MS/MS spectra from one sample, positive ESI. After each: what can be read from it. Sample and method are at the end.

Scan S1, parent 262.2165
81.0704;120[C6H9+ (loss of C11H19NO)]  90.9771;56  93.0703;44[C7H9+ (loss of C10H19NO)]  95.0859;104[C7H11+ (loss of C10H17NO)]  100.0760;178[C5H10NO+ (loss of C12H18)]  105.0702;127[C8H9+ (loss of C9H19NO)]  107.0858;162[C8H11+ (loss of C9H17NO)]  109.1014;57[C8H13+ (loss of C9H15NO)]
119.0857;163[C9H11+ (loss of C8H17NO)]  121.1013;90[C9H13+ (loss of C8H15NO)]  133.1012;53[C10H13+ (loss of C7H15NO)]  147.1167;128[C11H15+ (loss of C6H13NO)]  161.1323;182[C12H17+ (loss of C5H11NO)]  163.1479;988[C12H19+ (loss of C5H9NO)]  175.1480;444[C13H19+ (loss of C4H9NO)]  200.1068;55
203.1793;999[C15H23+ (loss of C2H5NO)]  217.1333;70  262.2162;326[C17H28NO+ (precursor)]
Assignment: Ion C17H28NO+, likely [M+H]+ of C17H27NO; structure open. Estimated probability 0.84. RT = 293 s

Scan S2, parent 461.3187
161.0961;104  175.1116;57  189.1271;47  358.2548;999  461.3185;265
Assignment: Formula candidates: C30H41N2O2+ (100% of fragment height). RT = 300 s

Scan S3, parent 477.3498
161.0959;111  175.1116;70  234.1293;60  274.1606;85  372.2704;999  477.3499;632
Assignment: Formula candidates: C31H45N2O2+ (96% of fragment height). RT = 295 s

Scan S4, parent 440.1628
85.0654;45[C5H9O+]  127.0755;108[C7H11O2+]  182.0496;145  194.0493;55  231.0697;224  248.0963;723  308.1173;999[C13H18N5O2S+ (loss of C5H8O4)]  440.1602;409[C18H26N5O6S+ (precursor)]
Assignment: Tentative composition C18H26N5O6S+. Estimated probability 0.51. RT = 296 s

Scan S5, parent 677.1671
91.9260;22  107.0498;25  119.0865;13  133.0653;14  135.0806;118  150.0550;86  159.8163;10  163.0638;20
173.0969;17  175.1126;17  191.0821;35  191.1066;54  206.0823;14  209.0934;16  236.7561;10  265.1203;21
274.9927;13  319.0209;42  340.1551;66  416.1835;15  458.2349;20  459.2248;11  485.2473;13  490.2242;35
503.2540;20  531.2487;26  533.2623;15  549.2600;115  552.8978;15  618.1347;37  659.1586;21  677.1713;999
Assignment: Mass differences fit H2O to 659.1586. Small ions: 119.0865 C9H11+, 107.0498 C7H7O+. RT = 301 s

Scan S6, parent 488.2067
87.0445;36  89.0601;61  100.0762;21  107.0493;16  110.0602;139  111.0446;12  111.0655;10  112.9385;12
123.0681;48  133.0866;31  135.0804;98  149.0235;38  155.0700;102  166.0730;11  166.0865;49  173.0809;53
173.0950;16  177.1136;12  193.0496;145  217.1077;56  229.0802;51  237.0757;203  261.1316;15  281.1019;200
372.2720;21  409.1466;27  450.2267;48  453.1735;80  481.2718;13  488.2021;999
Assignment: Small ions: 133.0866 C6H13O3+, 111.0446 C6H7O2+, 100.0762 C5H10NO+, 89.0601 C4H9O2+, 87.0445 C4H7O2+. Commonly read as 133.0866 (polyethylene glycol unit), 89.0601 (polyethylene glycol unit), though other structures fit. Formula candidates: C29H30NO6+ (83% of fragment height). RT = 302 s

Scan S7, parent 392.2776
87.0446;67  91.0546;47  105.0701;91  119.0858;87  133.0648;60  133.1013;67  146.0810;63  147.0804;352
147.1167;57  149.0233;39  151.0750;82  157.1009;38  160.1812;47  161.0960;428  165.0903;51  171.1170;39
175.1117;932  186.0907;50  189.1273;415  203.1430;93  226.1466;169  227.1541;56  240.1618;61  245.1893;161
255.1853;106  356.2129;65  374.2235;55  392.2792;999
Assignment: Small ions: 160.1812 C8H22N3+, 147.1167 C11H15+, 146.0810 C6H12NO3+, 133.1013 C10H13+, 119.0858 C9H11+, 105.0701 C8H9+, 91.0546 C7H7+, 87.0446 C4H7O2+. Formula candidates: C23H38NO4+ (77% of fragment height). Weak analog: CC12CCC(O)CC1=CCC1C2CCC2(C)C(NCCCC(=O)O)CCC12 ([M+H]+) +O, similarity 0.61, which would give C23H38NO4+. RT = 299 s

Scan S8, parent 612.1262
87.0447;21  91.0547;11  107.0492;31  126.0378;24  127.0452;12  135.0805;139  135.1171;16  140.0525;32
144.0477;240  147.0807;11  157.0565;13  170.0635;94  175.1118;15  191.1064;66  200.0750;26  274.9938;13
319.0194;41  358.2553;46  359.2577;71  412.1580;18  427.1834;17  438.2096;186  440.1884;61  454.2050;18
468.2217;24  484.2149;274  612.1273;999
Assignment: Small ions: 135.1171 C10H15+, 87.0447 C4H7O2+. RT = 306 s

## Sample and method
Organisms in the study include: Streptomyces, Micromonospora, Actinomadura, Verrucosispora
MS platform: Q Exactive
Study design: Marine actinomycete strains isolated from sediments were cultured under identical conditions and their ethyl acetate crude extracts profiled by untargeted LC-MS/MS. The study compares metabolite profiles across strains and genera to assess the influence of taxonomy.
Material: bacterial culture crude extract
Time: 7 days
Medium: medium A1
Extract: ethyl acetate
Method: Q Exactive, C18, positive mode
Strain: PTE-010
Study: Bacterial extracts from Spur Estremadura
Keywords: Spur Estremadura, Bacteria, Marine bacteria
